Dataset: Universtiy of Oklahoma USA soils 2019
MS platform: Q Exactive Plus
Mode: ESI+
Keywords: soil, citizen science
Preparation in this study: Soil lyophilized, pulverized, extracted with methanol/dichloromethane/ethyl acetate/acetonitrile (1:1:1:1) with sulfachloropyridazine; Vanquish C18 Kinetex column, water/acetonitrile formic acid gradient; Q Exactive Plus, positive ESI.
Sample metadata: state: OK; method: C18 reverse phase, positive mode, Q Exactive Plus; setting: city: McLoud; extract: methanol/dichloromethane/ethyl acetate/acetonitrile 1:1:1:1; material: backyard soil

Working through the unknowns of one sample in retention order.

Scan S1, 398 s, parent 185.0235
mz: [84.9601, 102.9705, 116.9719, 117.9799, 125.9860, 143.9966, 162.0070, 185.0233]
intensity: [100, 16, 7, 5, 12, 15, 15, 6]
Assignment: Reads as calcium adduct ion (CaC5H9N2O3+).

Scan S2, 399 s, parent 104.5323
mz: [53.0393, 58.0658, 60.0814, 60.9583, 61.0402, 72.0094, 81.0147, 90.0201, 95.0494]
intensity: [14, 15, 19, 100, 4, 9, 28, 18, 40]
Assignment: Not annotated.

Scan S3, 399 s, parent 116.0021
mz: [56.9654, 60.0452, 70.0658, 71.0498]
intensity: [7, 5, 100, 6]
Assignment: No annotation.

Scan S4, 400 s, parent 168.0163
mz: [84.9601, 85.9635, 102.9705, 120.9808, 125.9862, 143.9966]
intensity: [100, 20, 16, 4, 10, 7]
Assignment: Reads as inorganic or metal-containing ion.

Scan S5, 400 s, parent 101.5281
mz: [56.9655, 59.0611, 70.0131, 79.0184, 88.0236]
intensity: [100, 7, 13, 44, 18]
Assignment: Unassigned.

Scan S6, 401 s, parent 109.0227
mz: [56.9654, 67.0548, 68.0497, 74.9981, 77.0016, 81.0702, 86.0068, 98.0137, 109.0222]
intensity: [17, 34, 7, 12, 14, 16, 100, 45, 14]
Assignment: No annotation.

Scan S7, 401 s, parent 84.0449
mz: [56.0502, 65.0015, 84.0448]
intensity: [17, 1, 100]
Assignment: C4H6NO+; most likely C4H5NO as [M+H]+. No structure assigned. A better scan would help confirm this.
Assigned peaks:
84.0448: precursor
56.0502: C3H6N+ (CO lost)

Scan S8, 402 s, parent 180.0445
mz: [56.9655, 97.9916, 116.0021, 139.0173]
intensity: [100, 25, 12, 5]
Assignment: Reads as calcium adduct ion (CaC6H10N3O+).

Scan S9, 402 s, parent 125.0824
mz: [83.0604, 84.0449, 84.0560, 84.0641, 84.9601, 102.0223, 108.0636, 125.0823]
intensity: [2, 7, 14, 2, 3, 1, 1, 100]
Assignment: By mass alone: 84.0449 C4H6NO+, 83.0604 C4H7N2+. Commonly read as 84.0449 (glutamate or glutamine fragment), though other structures fit.

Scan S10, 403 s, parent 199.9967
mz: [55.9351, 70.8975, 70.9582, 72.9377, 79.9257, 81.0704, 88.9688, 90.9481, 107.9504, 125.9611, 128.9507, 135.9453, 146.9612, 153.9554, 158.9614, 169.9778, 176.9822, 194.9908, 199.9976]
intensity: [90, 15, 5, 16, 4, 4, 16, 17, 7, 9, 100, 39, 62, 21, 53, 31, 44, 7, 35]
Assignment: Reads as inorganic or metal-containing ion.

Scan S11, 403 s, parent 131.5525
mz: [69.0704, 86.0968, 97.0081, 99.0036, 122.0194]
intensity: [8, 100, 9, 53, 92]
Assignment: No confident match or formula.

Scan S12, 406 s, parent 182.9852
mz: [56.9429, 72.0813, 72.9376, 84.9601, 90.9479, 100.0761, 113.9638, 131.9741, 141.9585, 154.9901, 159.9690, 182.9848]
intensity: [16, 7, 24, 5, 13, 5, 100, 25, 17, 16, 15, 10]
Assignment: Reads as inorganic or metal-containing ion.

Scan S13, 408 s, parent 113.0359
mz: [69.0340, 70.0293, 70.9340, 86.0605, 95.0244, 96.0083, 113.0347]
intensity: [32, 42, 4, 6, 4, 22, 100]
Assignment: Tentatively Uracil, O=c1cc[nH]c(=O)[nH]1 (C4H4N2O2, [M+H]+).
Possible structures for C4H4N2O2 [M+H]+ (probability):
0.52 Uracil, O=c1cc[nH]c(=O)[nH]1
0.48 none of these
Assigned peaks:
113.0347: precursor
96.0083: C4H2NO2+ (NH3 lost)
95.0244: C4H3N2O+ (H2O lost)
70.0293: C3H4NO+ (HNCO lost)

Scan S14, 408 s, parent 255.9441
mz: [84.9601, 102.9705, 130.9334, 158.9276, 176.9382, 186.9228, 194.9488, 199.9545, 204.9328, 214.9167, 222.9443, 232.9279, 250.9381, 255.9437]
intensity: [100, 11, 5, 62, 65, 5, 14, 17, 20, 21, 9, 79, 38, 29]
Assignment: Reads as inorganic or metal-containing ion.

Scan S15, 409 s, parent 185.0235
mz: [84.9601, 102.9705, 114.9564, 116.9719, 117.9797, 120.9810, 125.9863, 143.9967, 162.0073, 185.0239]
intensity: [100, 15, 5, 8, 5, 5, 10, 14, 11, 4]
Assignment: Reads as calcium adduct ion (CaC5H9N2O3+).
